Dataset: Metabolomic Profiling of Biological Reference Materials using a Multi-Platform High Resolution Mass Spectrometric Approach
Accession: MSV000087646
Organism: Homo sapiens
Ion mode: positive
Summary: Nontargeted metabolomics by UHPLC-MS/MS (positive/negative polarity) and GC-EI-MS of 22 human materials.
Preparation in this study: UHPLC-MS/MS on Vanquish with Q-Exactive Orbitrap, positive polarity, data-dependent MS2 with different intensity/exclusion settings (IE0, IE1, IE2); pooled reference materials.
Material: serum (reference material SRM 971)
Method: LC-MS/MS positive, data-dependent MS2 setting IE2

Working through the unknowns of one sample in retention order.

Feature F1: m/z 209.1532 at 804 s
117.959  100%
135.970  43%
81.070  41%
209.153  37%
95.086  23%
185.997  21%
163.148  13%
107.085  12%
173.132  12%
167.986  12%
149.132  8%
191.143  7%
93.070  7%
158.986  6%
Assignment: Composition C13H21O2+; not identified further.

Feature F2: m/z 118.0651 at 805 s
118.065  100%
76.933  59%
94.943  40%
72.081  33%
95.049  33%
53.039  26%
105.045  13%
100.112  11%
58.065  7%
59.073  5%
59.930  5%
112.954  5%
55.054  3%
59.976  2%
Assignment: Composition C8H8N+; not identified further.

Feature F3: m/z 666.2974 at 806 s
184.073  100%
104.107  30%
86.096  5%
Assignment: Fragments with one fitting formula: 104.107 C5H14NO+, 86.096 C5H12N+. Commonly read as 104.107 (choline), though other structures fit. No formula scored well. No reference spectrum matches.

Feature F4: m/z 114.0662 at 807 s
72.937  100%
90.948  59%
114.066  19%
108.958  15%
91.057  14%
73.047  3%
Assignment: Best ion formula, uncertain: C4H8N3O+. The call may need more than this one scan. Much of the strong signal is not assigned to this ion.

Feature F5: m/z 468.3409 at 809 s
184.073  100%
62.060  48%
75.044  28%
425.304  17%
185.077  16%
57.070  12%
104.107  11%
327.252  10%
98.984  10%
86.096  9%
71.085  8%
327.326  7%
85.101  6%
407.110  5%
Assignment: Fragments with one fitting formula: 104.107 C5H14NO+, 86.096 C5H12N+, 85.101 C6H13+, 75.044 C3H7O2+, 71.085 C5H11+, 62.060 C2H8NO+, 57.070 C4H9+. No formula scored well. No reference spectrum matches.

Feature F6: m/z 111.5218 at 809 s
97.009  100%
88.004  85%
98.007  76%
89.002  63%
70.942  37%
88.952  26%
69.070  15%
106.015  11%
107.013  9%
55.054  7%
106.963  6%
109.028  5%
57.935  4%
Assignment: No formula scored well. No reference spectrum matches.

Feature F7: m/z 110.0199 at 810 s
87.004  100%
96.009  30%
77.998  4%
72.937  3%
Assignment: Probably not a sample metabolite as such: magnesium adduct ion, MgC2H4N3O+.

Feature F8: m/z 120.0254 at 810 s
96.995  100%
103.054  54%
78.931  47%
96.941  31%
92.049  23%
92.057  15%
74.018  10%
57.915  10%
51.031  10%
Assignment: No formula scored well. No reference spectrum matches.

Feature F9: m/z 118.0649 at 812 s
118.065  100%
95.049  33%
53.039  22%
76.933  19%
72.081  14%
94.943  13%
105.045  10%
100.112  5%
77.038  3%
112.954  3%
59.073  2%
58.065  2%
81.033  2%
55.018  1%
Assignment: Composition C8H8N+; not identified further.

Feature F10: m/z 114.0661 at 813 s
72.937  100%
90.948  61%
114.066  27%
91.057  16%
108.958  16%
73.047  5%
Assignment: Best ion formula, uncertain: C4H8N3O+. The call may need more than this one scan. Much of the strong signal is not assigned to this ion.

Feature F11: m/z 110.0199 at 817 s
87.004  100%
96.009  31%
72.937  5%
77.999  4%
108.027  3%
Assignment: Probably not a sample metabolite as such: magnesium adduct ion, MgC2H4N3O+.

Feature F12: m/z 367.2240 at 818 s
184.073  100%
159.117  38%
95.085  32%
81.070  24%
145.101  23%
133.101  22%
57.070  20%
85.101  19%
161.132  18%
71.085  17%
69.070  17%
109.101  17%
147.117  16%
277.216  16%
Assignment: Fragments with one fitting formula: 161.132 C12H17+, 159.117 C12H15+, 147.117 C11H15+, 145.101 C11H13+, 133.101 C10H13+, 109.101 C8H13+, 95.085 C7H11+, 85.101 C6H13+, 81.070 C6H9+, 71.085 C5H11+, 69.070 C5H9+, 57.070 C4H9+. Candidate ion formulas, none certain: C17H36O6P+ (91% of fragment height). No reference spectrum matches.

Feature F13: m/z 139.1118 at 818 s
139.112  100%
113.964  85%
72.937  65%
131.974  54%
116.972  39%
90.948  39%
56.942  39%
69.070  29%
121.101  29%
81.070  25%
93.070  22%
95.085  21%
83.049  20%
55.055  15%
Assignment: Best ion formula, uncertain: C9H15O+. Much of the strong signal is not assigned to this ion.

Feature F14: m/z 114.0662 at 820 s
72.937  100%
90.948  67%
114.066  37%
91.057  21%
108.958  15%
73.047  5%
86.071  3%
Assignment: Best ion formula, uncertain: C4H8N3O+. The call may need more than this one scan. Much of the strong signal is not assigned to this ion.

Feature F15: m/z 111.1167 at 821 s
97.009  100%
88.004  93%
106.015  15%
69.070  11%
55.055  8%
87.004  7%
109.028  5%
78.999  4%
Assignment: Composition C8H15+; not identified further. This ion alone may not settle the call. Much of the strong signal is not assigned to this ion.

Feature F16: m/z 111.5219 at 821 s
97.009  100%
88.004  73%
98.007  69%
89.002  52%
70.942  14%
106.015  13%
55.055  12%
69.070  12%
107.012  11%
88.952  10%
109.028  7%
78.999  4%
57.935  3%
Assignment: No formula scored well. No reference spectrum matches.

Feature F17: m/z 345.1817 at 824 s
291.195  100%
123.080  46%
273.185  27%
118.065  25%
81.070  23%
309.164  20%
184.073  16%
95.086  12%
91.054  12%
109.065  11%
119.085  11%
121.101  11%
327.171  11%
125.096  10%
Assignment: Losses from the precursor: H2O to 327.171. Fragments with one fitting formula: 125.096 C8H13O+, 123.080 C8H11O+, 121.101 C9H13+, 119.085 C9H11+, 118.065 C8H8N+, 109.065 C7H9O+, 95.086 C7H11+, 91.054 C7H7+, 81.070 C6H9+. No formula scored well. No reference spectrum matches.

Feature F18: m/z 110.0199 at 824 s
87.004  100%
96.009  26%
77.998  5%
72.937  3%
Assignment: Probably not a sample metabolite as such: magnesium adduct ion, MgC2H4N3O+.

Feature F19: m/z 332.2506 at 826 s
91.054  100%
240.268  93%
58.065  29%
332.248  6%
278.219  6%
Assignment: Best ion formula, uncertain: C18H35O5+. The selected precursor is its M+1 isotope peak.

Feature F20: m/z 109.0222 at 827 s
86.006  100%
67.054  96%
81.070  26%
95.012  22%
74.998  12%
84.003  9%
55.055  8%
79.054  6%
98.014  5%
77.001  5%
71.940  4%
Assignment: No formula scored well. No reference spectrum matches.

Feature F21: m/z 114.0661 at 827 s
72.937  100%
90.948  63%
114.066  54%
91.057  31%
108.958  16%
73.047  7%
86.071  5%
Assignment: Best ion formula, uncertain: C4H8N3O+. The call may need more than this one scan. Much of the strong signal is not assigned to this ion.

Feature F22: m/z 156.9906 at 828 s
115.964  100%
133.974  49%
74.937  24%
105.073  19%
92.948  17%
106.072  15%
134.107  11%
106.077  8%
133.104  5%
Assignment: Reads as inorganic or metal-containing ion. A better scan would help confirm this.

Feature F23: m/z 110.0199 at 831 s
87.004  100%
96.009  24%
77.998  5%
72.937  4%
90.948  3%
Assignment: Probably not a sample metabolite as such: magnesium adduct ion, MgC2H4N3O+.

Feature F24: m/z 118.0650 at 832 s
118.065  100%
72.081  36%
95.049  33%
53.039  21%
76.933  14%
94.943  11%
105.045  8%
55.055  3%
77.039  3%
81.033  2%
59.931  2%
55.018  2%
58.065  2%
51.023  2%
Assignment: Composition C8H8N+; not identified further.

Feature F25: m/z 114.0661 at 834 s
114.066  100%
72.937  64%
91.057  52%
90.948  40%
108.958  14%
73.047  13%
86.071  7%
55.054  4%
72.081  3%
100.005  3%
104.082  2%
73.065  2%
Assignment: Best ion formula, uncertain: C4H8N3O+. The call may need more than this one scan. Much of the strong signal is not assigned to this ion.

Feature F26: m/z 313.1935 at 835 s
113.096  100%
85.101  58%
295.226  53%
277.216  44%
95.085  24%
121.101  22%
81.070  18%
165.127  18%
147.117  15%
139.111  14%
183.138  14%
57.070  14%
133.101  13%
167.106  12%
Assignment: Fragments with one fitting formula: 165.127 C11H17O+, 147.117 C11H15+, 139.111 C9H15O+, 133.101 C10H13+, 121.101 C9H13+, 113.096 C7H13O+, 95.085 C7H11+, 85.101 C6H13+, 81.070 C6H9+, 57.070 C4H9+. No formula scored well. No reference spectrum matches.

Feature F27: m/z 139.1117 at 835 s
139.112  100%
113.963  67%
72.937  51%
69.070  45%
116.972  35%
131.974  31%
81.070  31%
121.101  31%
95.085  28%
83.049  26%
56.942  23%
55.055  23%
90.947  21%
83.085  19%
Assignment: Best ion formula, uncertain: C9H15O+.

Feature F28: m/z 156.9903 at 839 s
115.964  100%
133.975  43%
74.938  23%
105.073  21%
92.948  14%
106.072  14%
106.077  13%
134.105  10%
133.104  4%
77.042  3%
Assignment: Reads as inorganic or metal-containing ion. A better scan would help confirm this.

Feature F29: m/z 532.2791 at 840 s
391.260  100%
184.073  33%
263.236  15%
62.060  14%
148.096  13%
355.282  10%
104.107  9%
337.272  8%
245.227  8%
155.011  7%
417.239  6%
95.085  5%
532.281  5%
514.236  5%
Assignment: Losses from the precursor: C2H8NO4P to 391.260. Fragments with one fitting formula: 148.096 C6H14NO3+, 104.107 C5H14NO+, 95.085 C7H11+, 62.060 C2H8NO+. No formula scored well. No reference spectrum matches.
